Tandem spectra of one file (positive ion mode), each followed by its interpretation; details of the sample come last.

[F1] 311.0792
92.047 18
108.042 40
154.059 10 C6H8N3O2+ (*Nc1cc(OC)nc(OC)n1)
156.009 40
156.074 100 C6H10N3O2+ (*Nc1cc(OC)nc(OC)n1)
157.077 8
173.056 9 C6H9N2O4+ loss of C6H6N2S
218.021 8
245.102 12 C12H13N4O2+ loss of H2O2S
311.078 19 precursor
What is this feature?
Likely Sulfadimethoxine, COc1cc(NS(=O)(=O)c2ccc(N)cc2)nc(OC)n1 (C12H14N4O4S, [M+H]+). Likely class: Benzene and substituted derivatives. RT 4.3 min.
Chance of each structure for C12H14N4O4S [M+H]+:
  79% Sulfadimethoxine, COc1cc(NS(=O)(=O)c2ccc(N)cc2)nc(OC)n1
  9% sulphamoprine, COc1cc(OC)nc(NS(=O)(=O)c2ccc(N)cc2)n1
  5% Sulfadoxine, COc1ncnc(NS(=O)(=O)c2ccc(N)cc2)c1OC
  7% none of these

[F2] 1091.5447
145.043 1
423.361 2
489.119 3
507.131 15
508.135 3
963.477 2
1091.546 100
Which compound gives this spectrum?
Tentatively Soyasaponin bg, CC1=C(O)C(=O)CC(OC2CC(C)(C)CC3C4=CCC5C6(C)CCC(OC7OC(C(=O)O)C(O)C(O)C7OC7OC(CO)C(O)C(O)C7OC7OC(C)C(O)C(O)C7O)C(C)(CO)C6CCC5(C)C4(C)CCC23C)O1 or a related isomer (C54H84O21, [M+Na]+). RT 6.1 min.
Chance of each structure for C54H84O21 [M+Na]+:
  37% Soyasaponin bg, CC1=C(O)C(=O)CC(OC2CC(C)(C)CC3C4=CCC5C6(C)CCC(OC7OC(C(=O)O)C(O)C(O)C7OC7OC(CO)C(O)C(O)C7OC7OC(C)C(O)C(O)C7O)C(C)(CO)C6CCC5(C)C4(C)CCC23C)O1
  63% none of these

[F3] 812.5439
104.106 6 C5H14NO+
158.962 6
184.071 100 C5H15NO4P+
185.074 11
794.533 13 C44H77NO9P+ loss of H2O
795.540 9
796.545 4
What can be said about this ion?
Tentatively the lipid PC 36:5;O2 (C44H78NO10P, [M+H]+). RT 8.3 min.

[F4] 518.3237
86.095 3
104.105 29 C5H14NO+
105.109 3
124.997 7
184.071 100 C5H15NO4P+
185.073 6
258.109 2
335.257 2
500.312 7 C26H47NO6P+ loss of H2O
518.322 12 precursor
What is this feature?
C26H49NO7P+; most likely C26H48NO7P as [M+H]+. No structure assigned. Likely class: Glycerophospholipids. RT 6.5 min.

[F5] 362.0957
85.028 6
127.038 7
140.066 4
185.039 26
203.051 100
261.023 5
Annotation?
Candidate ion formulas, none certain: C20H16N3O2S+ 0.19. RT 0.3 min.

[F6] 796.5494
104.103 3
184.071 100 C5H15NO4P+
185.071 7
190.900 3
226.948 4
613.485 3
736.532 21
737.539 13 C43H78O7P+ loss of CHNO2
794.531 3
796.550 11 precursor
Which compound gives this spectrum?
Best ion formula, uncertain: C44H79NO9P+. RT 9.8 min.

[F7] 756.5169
95.083 6
135.115 5 C10H15+
184.073 26 C5H15NO4P+
226.949 4
306.278 5 C20H36NO+
317.250 10 C21H33O2+
597.489 100
598.491 46
599.493 10
689.496 9
Which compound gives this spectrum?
Tentatively the lipid PE 36:4;O (C41H74NO9P, [M+H]+). RT 9.1 min.

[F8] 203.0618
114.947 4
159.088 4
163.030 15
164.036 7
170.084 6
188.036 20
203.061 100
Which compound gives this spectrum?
The ion is C11H11N2S+. This scan alone may not settle the call. RT 13.1 min.

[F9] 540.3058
104.105 24
146.979 16
335.262 7
481.234 100 C23H39NaO7P+ loss of C3H9N
482.234 17
483.224 6
540.299 11 precursor
What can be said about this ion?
C26H48NNaO7P+; most likely C26H48NO7P as [M+Na]+. No structure assigned. Likely class: Glycerophospholipids. RT 6.5 min.

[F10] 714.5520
250.251 10 C17H32N+
262.251 100 C18H32N+
263.254 21
272.257 5 C16H34NO2+
280.261 12 C18H34NO+
516.476 22 C34H62NO2+ loss of C6H14O7
517.480 9
534.485 15 C34H64NO3+ loss of C6H12O6
535.489 7
696.541 6 C40H74NO8+ loss of H2O
Annotation?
Tentatively the lipid HexCer 34:2;O3 (C40H75NO9, [M+H]+). RT 9.8 min.

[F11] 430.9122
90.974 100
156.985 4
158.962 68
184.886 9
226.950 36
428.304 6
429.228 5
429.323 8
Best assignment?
Likely salt cluster ion: C6H6O12Na7+. RT 11.2 min.

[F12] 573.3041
98.983 7 H4O4P+
155.007 18
239.232 5
313.272 100 C19H37O3+
314.277 27
315.276 5
317.058 6
What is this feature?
Likely the lipid LPI 16:0 (C25H49O12P, [M+H]+). This ion alone may not settle the call. RT 6.8 min.

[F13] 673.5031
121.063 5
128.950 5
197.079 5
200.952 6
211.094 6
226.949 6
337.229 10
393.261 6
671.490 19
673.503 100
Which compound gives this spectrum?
Best ion formula, uncertain: C41H69O7+. RT 9.9 min.

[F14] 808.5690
184.071 100 C5H15NO4P+
185.074 6
186.078 4
200.950 4
Annotation?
Tentatively CCCCCCCCCCCCCCCC(=O)OCC(COP(=O)([O-])OCC[N+](C)(C)C)OC(=O)CCCCCCCC1OOC(CCCCCCCC)O1 or a related isomer (C42H82NO11P, [M+H]+). Likely class: Glycerophospholipids. RT 8.1 min.

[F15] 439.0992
140.067 5
255.062 11
274.038 10
277.044 100 C15H10NaO4+ loss of C6H10O5
278.048 21
283.046 5 C12H11O8+ loss of C9H9NaO
437.234 26
439.099 26 precursor
Annotation?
C21H20NaO9+; most likely C21H20O9 as [M+Na]+. No structure assigned. RT 3.5 min.
Chance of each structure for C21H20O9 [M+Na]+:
  10% Daidzin, O=c1c(-c2ccc(O)cc2)coc2cc(OC3OC(CO)C(O)C(O)C3O)ccc12
  4% Cc1cc(O)c2c(c1)C(=O)c1cccc(OC3OC(CO)C(O)C(O)C3O)c1C2=O
  4% O=c1cc(-c2ccccc2)oc2cc(OC3OC(CO)C(O)C(O)C3O)cc(O)c12
  82% none of these

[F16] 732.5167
135.116 6 C10H15+
184.071 100 C5H15NO4P+
200.946 5
239.234 8 C16H31O+
261.215 8
317.246 8 C21H33O2+
573.486 98 C37H65O4+ loss of C2H10NO5P
574.494 49 C33H69NO4P+ loss of C6H6O5
575.500 5
729.497 6
Identity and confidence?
Best ion formula, uncertain: C39H75NO9P+. RT 9.5 min.

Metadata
Source given for the study: food metagenome
Mass spectrometer: maXis
Preparation in this study: Food powders extracted with ethanol or methanol (10x dilution); C18 reversed-phase UHPLC, Bruker maXis Impact QTOF, positive mode LC-MS/MS.
Method: C18 RP-UHPLC maXis positive
Extract: ethanol
Material: corn-soy blend plus
Title: Peanut powders and RUSF
Tags: food
